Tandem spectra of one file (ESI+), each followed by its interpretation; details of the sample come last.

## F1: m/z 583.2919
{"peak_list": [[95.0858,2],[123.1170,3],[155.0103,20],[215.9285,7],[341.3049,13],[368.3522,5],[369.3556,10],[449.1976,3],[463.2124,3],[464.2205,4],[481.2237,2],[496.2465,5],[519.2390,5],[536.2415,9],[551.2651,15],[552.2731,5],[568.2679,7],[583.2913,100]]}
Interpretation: Losses from the precursor: CH4O to 551.2651. By mass alone: 123.1170 C9H15+, 95.0858 C7H11+. tR 22.1 min.

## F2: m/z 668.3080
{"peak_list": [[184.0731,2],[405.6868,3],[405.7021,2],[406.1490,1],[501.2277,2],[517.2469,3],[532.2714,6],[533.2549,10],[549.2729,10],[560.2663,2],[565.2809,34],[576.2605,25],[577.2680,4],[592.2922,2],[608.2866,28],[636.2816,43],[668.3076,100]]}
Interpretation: Losses from the precursor: CH4O to 636.2816, C2H4O2 to 608.2866. Ranked ion formulas (unconfirmed): C36H46NO11+, score 0.42. tR 22.1 min.

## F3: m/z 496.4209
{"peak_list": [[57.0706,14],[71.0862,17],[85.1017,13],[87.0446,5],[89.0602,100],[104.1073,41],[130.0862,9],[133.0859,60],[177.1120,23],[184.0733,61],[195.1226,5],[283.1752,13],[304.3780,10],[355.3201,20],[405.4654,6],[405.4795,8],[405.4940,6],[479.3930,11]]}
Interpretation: Losses from the precursor: NH3 to 479.3930. By mass alone: 104.1073 C5H14NO+, 89.0602 C4H9O2+, 85.1017 C6H13+, 71.0862 C5H11+, 57.0706 C4H9+. Often a marker: 104.1073 (choline), 89.0602 (polyethylene glycol unit); isomers are possible. tR 22.1 min.

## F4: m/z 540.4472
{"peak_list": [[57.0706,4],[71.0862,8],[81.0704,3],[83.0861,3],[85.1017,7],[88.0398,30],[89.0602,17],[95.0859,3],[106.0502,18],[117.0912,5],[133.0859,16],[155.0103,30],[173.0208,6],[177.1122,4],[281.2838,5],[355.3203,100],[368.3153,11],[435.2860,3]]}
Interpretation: Ion formula probably C28H62NO8+. Some main peaks are unassigned, so the spectrum may be mixed. tR 22.1 min.

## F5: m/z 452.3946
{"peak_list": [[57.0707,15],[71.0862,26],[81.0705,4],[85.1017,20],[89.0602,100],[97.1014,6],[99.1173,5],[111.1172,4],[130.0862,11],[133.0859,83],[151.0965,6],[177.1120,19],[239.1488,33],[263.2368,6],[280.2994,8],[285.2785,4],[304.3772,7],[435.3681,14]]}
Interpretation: Tentatively CCCCCCCCCCCCCCOCCOCCOCCOCCOCCO or a related isomer (C24H50O6, [M+NH4]+). Likely class: Organooxygen compounds. tR 22.2 min.
Assigned peaks: m/z 57.0707 C4H9+; m/z 71.0862 C5H11+; m/z 81.0705 C6H9+; m/z 85.1017 C6H13+; m/z 97.1014 C7H13+; m/z 99.1173 C7H15+; m/z 151.0965 C6H15O4+; m/z 239.1488 C10H23O6+; m/z 435.3681 C24H51O6+ (loss of NH3)
Chance of each structure for C24H50O6 [M+NH4]+: CCCCCCCCCCCCCCOCCOCCOCCOCCOCCO, p=0.53; not listed, p=0.47

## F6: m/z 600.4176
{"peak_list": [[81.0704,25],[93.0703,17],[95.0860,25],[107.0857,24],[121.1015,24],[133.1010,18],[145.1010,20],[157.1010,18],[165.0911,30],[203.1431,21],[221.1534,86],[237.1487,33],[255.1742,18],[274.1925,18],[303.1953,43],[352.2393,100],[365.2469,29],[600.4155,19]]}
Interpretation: By mass alone: 157.1010 C12H13+, 145.1010 C11H13+, 133.1010 C10H13+, 121.1015 C9H13+, 107.0857 C8H11+, 95.0860 C7H11+, 93.0703 C7H9+, 81.0704 C6H9+. Ranked ion formulas (unconfirmed): C36H59NO4P+, score 0.21. tR 22.2 min.

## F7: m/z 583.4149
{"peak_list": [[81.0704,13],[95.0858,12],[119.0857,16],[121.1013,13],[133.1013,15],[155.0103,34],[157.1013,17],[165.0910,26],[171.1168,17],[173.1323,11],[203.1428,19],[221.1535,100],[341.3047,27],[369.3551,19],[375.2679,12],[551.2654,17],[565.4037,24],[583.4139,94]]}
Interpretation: Ion C40H55O3+, likely [M+H]+ of C40H54O3; structure open. Likely class: Prenol lipids. tR 22.3 min.
Assigned peaks: m/z 81.0704 C6H9+; m/z 95.0858 C7H11+; m/z 119.0857 C9H11+; m/z 121.1013 C9H13+; m/z 133.1013 C10H13+; m/z 157.1013 C12H13+; m/z 165.0910 C10H13O2+; m/z 171.1168 C13H15+; m/z 173.1323 C13H17+; m/z 203.1428 C14H19O+; m/z 221.1535 C14H21O2+; m/z 341.3047 C21H41O3+; m/z 375.2679 C27H35O+; m/z 565.4037 C40H53O2+ (loss of H2O); m/z 583.4139 precursor

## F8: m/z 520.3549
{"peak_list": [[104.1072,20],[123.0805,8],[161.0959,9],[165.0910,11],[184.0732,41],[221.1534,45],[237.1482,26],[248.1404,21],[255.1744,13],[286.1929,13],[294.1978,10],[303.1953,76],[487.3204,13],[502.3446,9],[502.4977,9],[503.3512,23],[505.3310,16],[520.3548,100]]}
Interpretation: Losses from the precursor: H2O to 502.3446. Ranked ion formulas (unconfirmed): C30H51NO4P+, score 0.85. Assuming C30H51NO4P+: fragment formulas: 502.3446 C30H49NO3P+, 255.1744 C18H23O+, 248.1404 C11H23NO3P+, 184.0732 C5H15NO4P+, 161.0959 C11H13O+, 123.0805 C8H11O+, 104.1072 C5H14NO+. tR 22.3 min.

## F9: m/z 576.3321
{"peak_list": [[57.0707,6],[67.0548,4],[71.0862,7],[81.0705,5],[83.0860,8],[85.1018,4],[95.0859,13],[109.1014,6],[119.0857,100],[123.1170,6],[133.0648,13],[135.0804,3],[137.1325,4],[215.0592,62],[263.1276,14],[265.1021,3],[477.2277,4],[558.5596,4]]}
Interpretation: By mass alone: 123.1170 C9H15+, 119.0857 C9H11+, 109.1014 C8H13+, 95.0859 C7H11+, 83.0860 C6H11+, 81.0705 C6H9+, 71.0862 C5H11+, 57.0707 C4H9+. tR 22.4 min.

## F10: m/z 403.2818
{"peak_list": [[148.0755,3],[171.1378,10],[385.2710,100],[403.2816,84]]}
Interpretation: Losses from the precursor: H2O to 385.2710. Ranked ion formulas (unconfirmed): C20H39N2O6+, score 0.64; C23H40NaO4+, score 0.19. Top candidate: [M+H]+ of C20H38N2O6. Assuming C20H39N2O6+: assigned ions: 385.2710 C20H37N2O5+, 171.1378 C10H19O2+. tR 22.4 min.

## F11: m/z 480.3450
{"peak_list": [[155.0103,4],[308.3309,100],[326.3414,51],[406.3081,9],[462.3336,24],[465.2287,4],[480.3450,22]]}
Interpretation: Probably LPE O-19:1, C24H50NO6P, as [M+H]+. tR 22.4 min.
Assigned peaks: m/z 155.0103 C3H8O5P+; m/z 308.3309 C21H42N+; m/z 326.3414 C21H44NO+; m/z 406.3081 C21H45NO4P+ (loss of C3H6O2); m/z 462.3336 C24H49NO5P+ (loss of H2O); m/z 480.3450 precursor

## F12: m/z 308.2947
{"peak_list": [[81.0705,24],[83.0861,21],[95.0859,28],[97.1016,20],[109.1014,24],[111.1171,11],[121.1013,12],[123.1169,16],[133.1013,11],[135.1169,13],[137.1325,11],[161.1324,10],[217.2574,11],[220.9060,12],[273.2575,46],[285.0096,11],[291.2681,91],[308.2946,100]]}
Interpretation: A weak lead: FA 20:2 amide, C20H37NO, [M+H]+. tR 22.5 min.
Assigned peaks: m/z 81.0705 C6H9+; m/z 83.0861 C6H11+; m/z 95.0859 C7H11+; m/z 97.1016 C7H13+; m/z 109.1014 C8H13+; m/z 111.1171 C8H15+; m/z 121.1013 C9H13+; m/z 123.1169 C9H15+; m/z 133.1013 C10H13+; m/z 135.1169 C10H15+; m/z 137.1325 C10H17+; m/z 161.1324 C12H17+; m/z 273.2575 C20H33+ (loss of H2O + NH3); m/z 291.2681 C20H35O+ (loss of NH3); m/z 308.2946 precursor

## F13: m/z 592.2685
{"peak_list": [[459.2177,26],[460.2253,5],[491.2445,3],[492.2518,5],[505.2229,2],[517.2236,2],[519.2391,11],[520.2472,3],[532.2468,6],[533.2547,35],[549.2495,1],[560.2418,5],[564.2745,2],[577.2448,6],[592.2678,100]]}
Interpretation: Losses from the precursor: CH4O to 560.2418, C2H4O2 to 532.2468, C5H8O4 to 460.2253. tR 22.5 min.

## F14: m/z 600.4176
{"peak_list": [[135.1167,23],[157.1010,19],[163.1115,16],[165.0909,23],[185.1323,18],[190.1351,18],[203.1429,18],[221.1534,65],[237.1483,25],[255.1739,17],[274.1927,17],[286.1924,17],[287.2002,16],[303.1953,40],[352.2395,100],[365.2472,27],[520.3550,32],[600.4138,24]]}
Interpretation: By mass alone: 157.1010 C12H13+, 135.1167 C10H15+. Ranked ion formulas (unconfirmed): C36H59NO4P+, score 0.23. tR 22.6 min.

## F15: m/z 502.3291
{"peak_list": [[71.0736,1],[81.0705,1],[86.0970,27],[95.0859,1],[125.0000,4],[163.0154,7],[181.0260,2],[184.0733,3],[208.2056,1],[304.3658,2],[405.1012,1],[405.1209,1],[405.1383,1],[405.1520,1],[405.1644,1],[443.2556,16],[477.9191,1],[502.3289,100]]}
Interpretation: Ion formula probably C26H49NO6P+. Likely class: Glycerophospholipids. tR 22.6 min.
Assigned peaks: m/z 81.0705 C6H9+; m/z 86.0970 C5H12N+; m/z 95.0859 C7H11+; m/z 125.0000 C2H6O4P+; m/z 163.0154 C5H8O4P+; m/z 181.0260 C5H10O5P+; m/z 184.0733 C5H15NO4P+; m/z 208.2056 C14H26N+; m/z 443.2556 C23H40O6P+ (loss of C3H9N); m/z 502.3289 precursor

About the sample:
Organism or sample type: Euploea core
Instrument: Q Exactive
Study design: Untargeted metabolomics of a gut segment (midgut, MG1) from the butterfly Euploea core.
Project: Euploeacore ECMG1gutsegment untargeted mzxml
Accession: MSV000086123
